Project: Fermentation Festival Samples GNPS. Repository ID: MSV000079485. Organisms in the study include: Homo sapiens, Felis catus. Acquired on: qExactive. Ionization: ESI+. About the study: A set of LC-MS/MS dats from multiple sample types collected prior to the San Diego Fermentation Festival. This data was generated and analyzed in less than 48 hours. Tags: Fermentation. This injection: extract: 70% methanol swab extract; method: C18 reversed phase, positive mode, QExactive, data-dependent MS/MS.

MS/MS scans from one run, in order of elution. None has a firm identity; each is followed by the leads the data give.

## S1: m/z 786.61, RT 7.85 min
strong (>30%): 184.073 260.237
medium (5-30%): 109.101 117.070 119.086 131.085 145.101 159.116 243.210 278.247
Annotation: By mass alone: 159.116 C12H15+, 145.101 C11H13+, 131.085 C10H11+, 119.086 C9H11+, 117.070 C9H9+, 109.101 C8H13+.

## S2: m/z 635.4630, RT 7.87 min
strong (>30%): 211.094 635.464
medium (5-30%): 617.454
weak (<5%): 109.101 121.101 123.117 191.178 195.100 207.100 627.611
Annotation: No annotation.

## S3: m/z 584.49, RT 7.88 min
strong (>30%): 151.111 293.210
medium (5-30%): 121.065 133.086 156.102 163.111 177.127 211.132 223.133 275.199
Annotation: By mass alone: 163.111 C11H15O+, 156.102 C8H14NO2+, 151.111 C10H15O+, 133.086 C6H13O3+, 121.065 C8H9O+.

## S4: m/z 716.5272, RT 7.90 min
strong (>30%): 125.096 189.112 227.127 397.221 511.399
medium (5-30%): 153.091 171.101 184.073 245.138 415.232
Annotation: By mass alone: 171.101 C9H15O3+, 125.096 C8H13O+.

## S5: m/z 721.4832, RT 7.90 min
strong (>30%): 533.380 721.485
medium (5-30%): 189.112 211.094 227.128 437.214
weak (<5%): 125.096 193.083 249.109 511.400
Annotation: By mass alone: 125.096 C8H13O+.

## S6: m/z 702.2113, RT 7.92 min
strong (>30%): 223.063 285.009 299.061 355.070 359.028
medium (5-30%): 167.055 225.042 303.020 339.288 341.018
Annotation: Likely siloxane background ion.

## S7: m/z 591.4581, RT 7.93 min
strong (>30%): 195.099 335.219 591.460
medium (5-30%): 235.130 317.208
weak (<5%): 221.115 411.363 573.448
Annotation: Unassigned.

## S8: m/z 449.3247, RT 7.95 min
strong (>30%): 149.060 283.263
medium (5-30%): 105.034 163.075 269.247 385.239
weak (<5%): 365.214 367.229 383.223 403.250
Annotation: Not annotated.

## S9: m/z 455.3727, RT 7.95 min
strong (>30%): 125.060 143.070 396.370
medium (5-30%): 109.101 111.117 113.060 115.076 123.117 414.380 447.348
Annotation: By mass alone: 143.070 C7H11O3+, 125.060 C7H9O2+, 123.117 C9H15+, 115.076 C6H11O2+, 113.060 C6H9O2+, 111.117 C8H15+, 109.101 C8H13+.

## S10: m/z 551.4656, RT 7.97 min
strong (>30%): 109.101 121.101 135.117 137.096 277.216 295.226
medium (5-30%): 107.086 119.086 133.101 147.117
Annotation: By mass alone: 147.117 C11H15+, 137.096 C9H13O+, 135.117 C10H15+, 133.101 C10H13+, 119.086 C9H11+, 109.101 C8H13+, 107.086 C8H11+.

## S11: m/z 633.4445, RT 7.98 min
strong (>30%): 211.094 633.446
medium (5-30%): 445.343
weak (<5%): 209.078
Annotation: Not annotated.

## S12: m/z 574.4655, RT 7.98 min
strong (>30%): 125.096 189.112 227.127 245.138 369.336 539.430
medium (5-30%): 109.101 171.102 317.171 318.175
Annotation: By mass alone: 171.102 C9H15O3+, 125.096 C8H13O+, 109.101 C8H13+.

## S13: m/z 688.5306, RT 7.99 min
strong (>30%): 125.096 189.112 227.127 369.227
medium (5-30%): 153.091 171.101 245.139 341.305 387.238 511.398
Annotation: By mass alone: 171.101 C9H15O3+, 153.091 C9H13O2+, 125.096 C8H13O+.

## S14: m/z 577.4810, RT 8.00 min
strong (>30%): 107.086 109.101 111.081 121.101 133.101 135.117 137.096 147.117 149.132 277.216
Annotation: By mass alone: 149.132 C11H17+, 147.117 C11H15+, 137.096 C9H13O+, 135.117 C10H15+, 133.101 C10H13+, 111.081 C7H11O+, 109.101 C8H13+, 107.086 C8H11+.

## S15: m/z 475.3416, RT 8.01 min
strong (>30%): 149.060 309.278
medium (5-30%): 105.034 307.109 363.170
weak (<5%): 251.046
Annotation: Unassigned.

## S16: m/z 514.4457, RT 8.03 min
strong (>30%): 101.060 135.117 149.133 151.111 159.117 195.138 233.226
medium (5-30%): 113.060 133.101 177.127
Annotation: By mass alone: 159.117 C12H15+, 149.133 C11H17+, 135.117 C10H15+, 133.101 C10H13+, 113.060 C6H9O2+, 101.060 C5H9O2+.

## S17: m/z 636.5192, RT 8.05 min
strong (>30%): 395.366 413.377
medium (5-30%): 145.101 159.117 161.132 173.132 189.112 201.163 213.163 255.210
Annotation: By mass alone: 173.132 C13H17+, 161.132 C12H17+, 159.117 C12H15+, 145.101 C11H13+.

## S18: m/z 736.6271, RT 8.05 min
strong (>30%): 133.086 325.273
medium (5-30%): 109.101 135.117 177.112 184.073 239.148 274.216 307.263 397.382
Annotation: By mass alone: 135.117 C10H15+, 133.086 C6H13O3+, 109.101 C8H13+.

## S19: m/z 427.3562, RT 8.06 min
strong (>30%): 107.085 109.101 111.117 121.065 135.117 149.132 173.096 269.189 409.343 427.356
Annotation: By mass alone: 149.132 C11H17+, 135.117 C10H15+, 121.065 C8H9O+, 111.117 C8H15+, 109.101 C8H13+, 107.085 C8H11+.

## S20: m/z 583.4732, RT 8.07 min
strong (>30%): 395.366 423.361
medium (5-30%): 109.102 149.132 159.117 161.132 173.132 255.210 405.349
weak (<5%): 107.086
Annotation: By mass alone: 173.132 C13H17+, 161.132 C12H17+, 159.117 C12H15+, 149.132 C11H17+, 109.102 C8H13+.

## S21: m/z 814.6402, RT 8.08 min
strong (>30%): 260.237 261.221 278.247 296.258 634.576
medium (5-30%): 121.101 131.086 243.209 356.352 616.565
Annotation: By mass alone: 131.086 C10H11+.

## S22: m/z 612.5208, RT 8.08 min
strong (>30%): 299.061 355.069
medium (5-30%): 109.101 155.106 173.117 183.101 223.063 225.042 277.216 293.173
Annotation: Likely siloxane background ion.

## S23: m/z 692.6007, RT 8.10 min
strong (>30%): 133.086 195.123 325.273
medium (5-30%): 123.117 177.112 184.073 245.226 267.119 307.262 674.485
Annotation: By mass alone: 133.086 C6H13O3+, 123.117 C9H15+.

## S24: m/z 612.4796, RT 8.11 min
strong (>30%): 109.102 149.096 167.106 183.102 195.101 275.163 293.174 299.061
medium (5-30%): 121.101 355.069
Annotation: By mass alone: 149.096 C10H13O+, 109.102 C8H13+.

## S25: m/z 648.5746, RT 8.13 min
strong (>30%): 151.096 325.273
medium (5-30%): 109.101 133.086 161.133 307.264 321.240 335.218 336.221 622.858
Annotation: By mass alone: 161.133 C12H17+, 133.086 C6H13O3+, 109.101 C8H13+.

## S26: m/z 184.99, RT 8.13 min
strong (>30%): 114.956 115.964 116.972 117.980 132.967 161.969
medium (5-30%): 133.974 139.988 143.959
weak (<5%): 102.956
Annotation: Likely inorganic or metal-containing ion.

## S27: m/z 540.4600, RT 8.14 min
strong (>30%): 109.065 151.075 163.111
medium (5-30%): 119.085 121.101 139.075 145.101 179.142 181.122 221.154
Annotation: By mass alone: 163.111 C11H15O+, 145.101 C11H13+, 119.085 C9H11+, 109.065 C7H9O+.

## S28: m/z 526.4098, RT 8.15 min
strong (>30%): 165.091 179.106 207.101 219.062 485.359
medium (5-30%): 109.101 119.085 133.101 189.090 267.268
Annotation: By mass alone: 133.101 C10H13+, 119.085 C9H11+, 109.101 C8H13+.

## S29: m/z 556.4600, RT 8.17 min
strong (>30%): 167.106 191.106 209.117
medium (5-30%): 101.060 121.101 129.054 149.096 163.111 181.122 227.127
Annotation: By mass alone: 163.111 C11H15O+, 149.096 C10H13O+, 129.054 C6H9O3+, 101.060 C5H9O2+.

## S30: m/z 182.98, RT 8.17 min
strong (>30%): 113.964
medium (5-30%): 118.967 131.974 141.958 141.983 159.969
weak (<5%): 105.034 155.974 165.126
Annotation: Likely inorganic or metal-containing ion.

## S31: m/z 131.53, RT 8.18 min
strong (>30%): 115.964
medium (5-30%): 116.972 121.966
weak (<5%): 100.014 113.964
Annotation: Likely inorganic or metal-containing ion.

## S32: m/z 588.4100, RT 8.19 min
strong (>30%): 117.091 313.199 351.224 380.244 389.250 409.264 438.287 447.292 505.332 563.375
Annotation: By mass alone: 117.091 C6H13O2+.

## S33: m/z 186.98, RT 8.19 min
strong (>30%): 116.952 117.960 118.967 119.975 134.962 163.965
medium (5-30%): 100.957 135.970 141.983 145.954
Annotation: Likely inorganic or metal-containing ion.

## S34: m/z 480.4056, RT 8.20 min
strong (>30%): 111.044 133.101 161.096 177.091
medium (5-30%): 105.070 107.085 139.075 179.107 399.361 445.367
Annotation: By mass alone: 133.101 C10H13+, 111.044 C6H7O2+, 107.085 C8H11+, 105.070 C8H9+.
